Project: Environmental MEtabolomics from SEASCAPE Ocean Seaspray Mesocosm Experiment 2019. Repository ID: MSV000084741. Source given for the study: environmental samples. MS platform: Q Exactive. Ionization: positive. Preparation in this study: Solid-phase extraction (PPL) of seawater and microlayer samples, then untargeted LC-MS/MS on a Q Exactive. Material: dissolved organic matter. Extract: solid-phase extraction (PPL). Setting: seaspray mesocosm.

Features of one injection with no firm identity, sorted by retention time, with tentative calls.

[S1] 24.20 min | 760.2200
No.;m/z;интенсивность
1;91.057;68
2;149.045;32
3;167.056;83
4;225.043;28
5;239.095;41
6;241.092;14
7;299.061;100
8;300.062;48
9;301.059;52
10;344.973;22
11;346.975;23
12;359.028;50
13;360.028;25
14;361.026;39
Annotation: Small ions: 149.045 C5H9O5+. Formula: undetermined. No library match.

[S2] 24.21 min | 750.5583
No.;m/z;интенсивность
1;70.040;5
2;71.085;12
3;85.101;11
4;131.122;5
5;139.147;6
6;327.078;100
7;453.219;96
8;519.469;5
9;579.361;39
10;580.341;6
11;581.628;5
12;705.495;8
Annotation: Small ions: 85.101 C6H13+, 71.085 C5H11+. Formula candidates: C47H77NO4P+ (66% of fragment height). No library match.

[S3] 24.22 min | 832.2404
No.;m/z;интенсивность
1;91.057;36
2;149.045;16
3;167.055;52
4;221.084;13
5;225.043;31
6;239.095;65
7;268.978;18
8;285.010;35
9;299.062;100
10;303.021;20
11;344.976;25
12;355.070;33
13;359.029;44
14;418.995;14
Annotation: Reads as siloxane background ion. (p = 0.95)

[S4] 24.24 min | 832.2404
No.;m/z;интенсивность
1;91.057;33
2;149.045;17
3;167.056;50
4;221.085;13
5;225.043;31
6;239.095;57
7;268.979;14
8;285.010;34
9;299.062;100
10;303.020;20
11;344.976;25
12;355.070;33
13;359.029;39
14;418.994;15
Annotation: Reads as siloxane background ion. (p = 0.95)

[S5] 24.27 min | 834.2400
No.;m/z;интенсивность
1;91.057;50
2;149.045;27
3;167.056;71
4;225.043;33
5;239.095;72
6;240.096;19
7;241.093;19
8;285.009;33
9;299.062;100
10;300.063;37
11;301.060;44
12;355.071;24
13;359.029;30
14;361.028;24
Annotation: Reads as siloxane background ion. A better scan would help confirm this. (p = 0.93)

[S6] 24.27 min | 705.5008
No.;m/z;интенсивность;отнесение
1;71.085;13;C5H11+
2;85.101;10;C6H13+
3;251.047;5;C12H12O4P+
4;327.078;100;C18H16O4P+
5;453.219;42;C27H34O4P+
6;579.360;9;C36H52O4P+
Annotation: Tentative composition C45H70O4P+. Likely class: Organic phosphoric acids and derivatives. (p = 0.67).
Ranked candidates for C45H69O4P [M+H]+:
tris(2-nonylphenyl) phosphate, CCCCCCCCCc1ccccc1OP(=O)(Oc1ccccc1CCCCCCCCC)Oc1ccccc1CCCCCCCCC (9%)
tris[2-(7-methyloctyl)phenyl] phosphate, CC(C)CCCCCCc1ccccc1OP(=O)(Oc1ccccc1CCCCCCC(C)C)Oc1ccccc1CCCCCCC(C)C (7%)
tris(4-nonylphenyl) phosphate, CCCCCCCCCc1ccc(OP(=O)(Oc2ccc(CCCCCCCCC)cc2)Oc2ccc(CCCCCCCCC)cc2)cc1 (7%)
CCCCCCC(C)(C)c1ccc(OP(=O)(Oc2ccc(C(C)(C)CCCCCC)cc2)Oc2ccc(C(C)(C)CCCCCC)cc2)cc1 (in silico) (4%)
none of these (73%)

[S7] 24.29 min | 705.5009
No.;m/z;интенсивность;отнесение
1;71.085;13;C5H11+
2;85.101;11;C6H13+
3;251.046;7;C12H12O4P+
4;327.078;100;C18H16O4P+
5;453.219;38;C27H34O4P+
6;579.360;8;C36H52O4P+
Annotation: Tentative composition C45H70O4P+. Likely class: Organic phosphoric acids and derivatives. (p = 0.67).
Ranked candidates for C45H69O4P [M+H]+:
tris(2-nonylphenyl) phosphate, CCCCCCCCCc1ccccc1OP(=O)(Oc1ccccc1CCCCCCCCC)Oc1ccccc1CCCCCCCCC (9%)
tris[2-(7-methyloctyl)phenyl] phosphate, CC(C)CCCCCCc1ccccc1OP(=O)(Oc1ccccc1CCCCCCC(C)C)Oc1ccccc1CCCCCCC(C)C (7%)
tris(4-nonylphenyl) phosphate, CCCCCCCCCc1ccc(OP(=O)(Oc2ccc(CCCCCCCCC)cc2)Oc2ccc(CCCCCCCCC)cc2)cc1 (7%)
CCCCCCC(C)(C)c1ccc(OP(=O)(Oc2ccc(C(C)(C)CCCCCC)cc2)Oc2ccc(C(C)(C)CCCCCC)cc2)cc1 (in silico) (4%)
none of these (73%)

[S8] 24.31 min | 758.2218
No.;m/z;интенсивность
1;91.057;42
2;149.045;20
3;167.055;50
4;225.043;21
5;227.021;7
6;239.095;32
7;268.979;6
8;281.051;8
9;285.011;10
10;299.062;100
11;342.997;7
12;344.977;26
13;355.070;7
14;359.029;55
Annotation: Reads as siloxane background ion. (p = 0.95)

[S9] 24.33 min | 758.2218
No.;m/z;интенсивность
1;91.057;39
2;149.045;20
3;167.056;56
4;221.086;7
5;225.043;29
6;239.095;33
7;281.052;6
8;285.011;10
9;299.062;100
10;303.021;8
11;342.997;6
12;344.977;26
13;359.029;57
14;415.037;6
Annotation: Reads as siloxane background ion. (p = 0.95)

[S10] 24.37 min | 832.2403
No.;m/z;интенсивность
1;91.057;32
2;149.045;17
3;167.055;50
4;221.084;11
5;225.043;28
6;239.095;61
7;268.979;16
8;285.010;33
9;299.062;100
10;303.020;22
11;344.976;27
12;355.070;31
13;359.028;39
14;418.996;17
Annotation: Reads as siloxane background ion. (p = 0.95)

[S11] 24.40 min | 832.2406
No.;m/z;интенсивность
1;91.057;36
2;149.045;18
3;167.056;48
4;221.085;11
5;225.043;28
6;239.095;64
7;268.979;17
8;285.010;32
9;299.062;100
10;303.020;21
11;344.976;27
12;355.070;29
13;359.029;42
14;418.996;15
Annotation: Reads as siloxane background ion. (p = 0.95)

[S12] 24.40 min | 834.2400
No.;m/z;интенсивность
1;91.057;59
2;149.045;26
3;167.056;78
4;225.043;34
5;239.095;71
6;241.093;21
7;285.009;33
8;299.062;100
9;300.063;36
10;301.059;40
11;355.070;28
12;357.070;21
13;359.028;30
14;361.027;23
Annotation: Reads as siloxane background ion. A better scan would help confirm this. (p = 0.93)

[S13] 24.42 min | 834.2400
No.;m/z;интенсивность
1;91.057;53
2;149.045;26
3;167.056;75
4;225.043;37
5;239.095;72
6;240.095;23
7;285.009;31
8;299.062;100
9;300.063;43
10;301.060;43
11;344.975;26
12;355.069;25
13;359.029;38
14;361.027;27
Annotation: Reads as siloxane background ion. A better scan would help confirm this. (p = 0.93)

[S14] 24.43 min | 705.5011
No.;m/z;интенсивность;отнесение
1;71.085;12;C5H11+
2;85.101;9;C6H13+
3;251.046;7;C12H12O4P+
4;327.078;100;C18H16O4P+
5;453.219;40;C27H34O4P+
6;579.356;8;
Annotation: Tentative composition C45H70O4P+. Likely class: Organic phosphoric acids and derivatives. (p = 0.67).
Ranked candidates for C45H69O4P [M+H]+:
tris(2-nonylphenyl) phosphate, CCCCCCCCCc1ccccc1OP(=O)(Oc1ccccc1CCCCCCCCC)Oc1ccccc1CCCCCCCCC (9%)
tris[2-(7-methyloctyl)phenyl] phosphate, CC(C)CCCCCCc1ccccc1OP(=O)(Oc1ccccc1CCCCCCC(C)C)Oc1ccccc1CCCCCCC(C)C (7%)
tris(4-nonylphenyl) phosphate, CCCCCCCCCc1ccc(OP(=O)(Oc2ccc(CCCCCCCCC)cc2)Oc2ccc(CCCCCCCCC)cc2)cc1 (7%)
CCCCCCC(C)(C)c1ccc(OP(=O)(Oc2ccc(C(C)(C)CCCCCC)cc2)Oc2ccc(C(C)(C)CCCCCC)cc2)cc1 (in silico) (4%)
none of these (73%)

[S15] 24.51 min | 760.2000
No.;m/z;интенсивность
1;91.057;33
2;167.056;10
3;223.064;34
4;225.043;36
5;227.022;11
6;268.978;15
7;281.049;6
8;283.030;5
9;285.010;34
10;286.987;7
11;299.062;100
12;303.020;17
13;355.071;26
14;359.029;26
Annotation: Reads as siloxane background ion. (p = 0.95)

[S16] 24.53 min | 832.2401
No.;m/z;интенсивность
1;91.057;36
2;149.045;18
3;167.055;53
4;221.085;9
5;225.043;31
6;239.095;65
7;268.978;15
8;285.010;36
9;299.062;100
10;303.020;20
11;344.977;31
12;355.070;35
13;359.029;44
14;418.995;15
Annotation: Reads as siloxane background ion. (p = 0.95)

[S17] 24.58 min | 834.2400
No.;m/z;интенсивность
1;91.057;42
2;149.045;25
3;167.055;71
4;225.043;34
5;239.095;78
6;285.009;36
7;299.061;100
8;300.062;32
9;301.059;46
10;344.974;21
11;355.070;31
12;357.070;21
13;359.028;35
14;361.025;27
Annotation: Reads as siloxane background ion. A better scan would help confirm this. (p = 0.93)

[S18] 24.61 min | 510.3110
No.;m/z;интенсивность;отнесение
1;132.081;66;C9H10N+
2;136.039;33;C7H6NO2+
3;248.164;100;C15H22NO2+
4;398.186;12;C25H24N3O2+
5;510.311;76;C33H40N3O2+ precursor
Annotation: Likely Cyasorb, CCCCCCCCOc1ccc(-c2nc(-c3ccc(C)cc3C)nc(-c3ccc(C)cc3C)n2)c(O)c1 (C33H39N3O2, [M+H]+). Likely class: Phenol ethers. (p = 0.82).
Ranked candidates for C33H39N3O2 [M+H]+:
Cyasorb, CCCCCCCCOc1ccc(-c2nc(-c3ccc(C)cc3C)nc(-c3ccc(C)cc3C)n2)c(O)c1 (82%)
CCCCC(CC)COc1ccc(-c2nc(-c3ccc(C)cc3C)nc(-c3ccc(C)cc3C)n2)c(O)c1 (3%)
none of these (15%)

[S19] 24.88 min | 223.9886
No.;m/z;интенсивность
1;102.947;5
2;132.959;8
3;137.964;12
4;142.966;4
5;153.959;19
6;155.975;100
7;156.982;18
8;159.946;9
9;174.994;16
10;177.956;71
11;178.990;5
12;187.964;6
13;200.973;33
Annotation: Reads as inorganic or metal-containing ion. (p = 0.80)

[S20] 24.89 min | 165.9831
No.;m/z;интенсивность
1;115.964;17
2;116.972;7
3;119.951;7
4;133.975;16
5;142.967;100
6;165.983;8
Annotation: Reads as inorganic or metal-containing ion. (p = 0.80)

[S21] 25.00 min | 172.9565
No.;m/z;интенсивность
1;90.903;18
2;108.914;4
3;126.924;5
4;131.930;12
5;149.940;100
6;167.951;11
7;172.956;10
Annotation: Reads as inorganic or metal-containing ion. (p = 0.80)

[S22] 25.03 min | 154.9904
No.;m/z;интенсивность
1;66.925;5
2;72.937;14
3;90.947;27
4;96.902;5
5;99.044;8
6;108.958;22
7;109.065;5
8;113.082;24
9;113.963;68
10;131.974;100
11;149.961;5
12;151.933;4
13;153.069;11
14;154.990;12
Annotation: Reads as inorganic or metal-containing ion. (p = 0.80)

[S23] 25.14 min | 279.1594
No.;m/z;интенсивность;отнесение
1;119.023;22;
2;149.023;100;C8H5O3+
3;177.054;22;C10H9O3+
4;177.091;41;C11H13O2+
5;187.112;31;C13H15O+ loss of C3H8O3
6;191.104;26;
7;193.049;65;C10H9O4+ loss of C6H14
8;201.924;22;
9;204.043;64;
10;205.122;24;C13H17O2+ loss of C3H6O2
11;219.100;35;C13H15O3+ loss of C3H8O
12;221.044;88;
13;233.154;36;C15H21O2+ loss of CH2O2
14;247.168;22;
Annotation: Tentative composition C16H23O4+. (p = 0.63)

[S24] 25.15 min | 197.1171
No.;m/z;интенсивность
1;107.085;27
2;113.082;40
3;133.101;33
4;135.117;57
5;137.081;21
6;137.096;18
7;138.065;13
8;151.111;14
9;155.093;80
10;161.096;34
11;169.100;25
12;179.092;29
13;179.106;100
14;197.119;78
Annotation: Precursor loses H2O to 179.106, 2 H2O to 161.096, C2H4O2 to 137.096, CH2O2 + H2O to 133.101. Small ions: 137.096 C9H13O+, 135.117 C10H15+, 133.101 C10H13+, 107.085 C8H11+. Formula: undetermined. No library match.

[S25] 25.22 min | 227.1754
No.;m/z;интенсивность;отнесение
1;100.112;100;C6H14N+
2;114.091;5;C6H12NO+
3;209.165;40;C12H21N2O+ loss of H2O
4;227.175;76;C12H23N2O2+ precursor
Annotation: Ion C12H23N2O2+, likely [M+H]+ of C12H22N2O2; structure open. (p = 0.82).
Ranked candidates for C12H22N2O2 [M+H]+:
1,8-diazacyclotetradecane-2,7-dione, O=C1CCCCC(=O)NCCCCCCN1 (37%)
none of these (63%)

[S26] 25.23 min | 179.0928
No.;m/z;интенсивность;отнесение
1;95.060;11;C5H7N2+ loss of C3H4N2O
2;133.101;6;
3;137.082;100;C6H9N4+ loss of C2H2O
4;161.096;5;
Annotation: Tentative composition C8H11N4O+. (p = 0.82)

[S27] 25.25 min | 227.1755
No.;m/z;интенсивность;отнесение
1;83.085;5;C6H11+
2;100.112;100;C6H14N+
3;209.165;36;C12H21N2O+ loss of H2O
4;227.175;63;C12H23N2O2+ precursor
Annotation: Ion C12H23N2O2+, likely [M+H]+ of C12H22N2O2; structure open. (p = 0.83).
Ranked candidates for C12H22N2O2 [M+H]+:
1,8-diazacyclotetradecane-2,7-dione, O=C1CCCCC(=O)NCCCCCCN1 (38%)
none of these (62%)

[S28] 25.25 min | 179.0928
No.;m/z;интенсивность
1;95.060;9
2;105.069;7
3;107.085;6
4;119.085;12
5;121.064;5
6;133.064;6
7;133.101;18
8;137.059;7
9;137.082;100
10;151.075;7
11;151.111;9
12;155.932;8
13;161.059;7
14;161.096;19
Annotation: Precursor loses C2H2O to 137.082. Small ions: 137.082 C6H9N4+, 133.101 C10H13+, 121.064 C8H9O+, 119.085 C9H11+, 107.085 C8H11+, 105.069 C8H9+, 95.060 C5H7N2+. Formula candidates: C8H11N4O+ (41% of fragment height). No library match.

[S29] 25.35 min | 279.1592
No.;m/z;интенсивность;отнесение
1;93.858;23;
2;145.100;23;C11H13+
3;149.023;69;C8H5O3+
4;149.060;30;C9H9O2+
5;159.116;30;C12H15+
6;173.095;48;C12H13O+
7;193.049;42;C10H9O4+ loss of C6H14
8;204.043;33;
9;205.121;22;C13H17O2+ loss of C3H6O2
10;219.057;40;
11;219.137;23;C14H19O2+ loss of C2H4O2
12;221.044;100;
13;223.077;23;
14;237.091;23;
Annotation: Composition C16H23O4+; not identified further. (p = 0.98).
Ranked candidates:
Diisobutyl phthalate, CC(C)COC(=O)c1ccccc1C(=O)OCC(C)C as [M+H]+ (4%)
COC(=O)C1=CCCC(CO)CC2OC(=O)C(C)C2CC1 as [M+H-H2O]+ (4%)
Octyl hydrogen phthalate, CCCCCCCCOC(=O)c1ccccc1C(=O)O as [M+H]+ (4%)
none of these (88%)
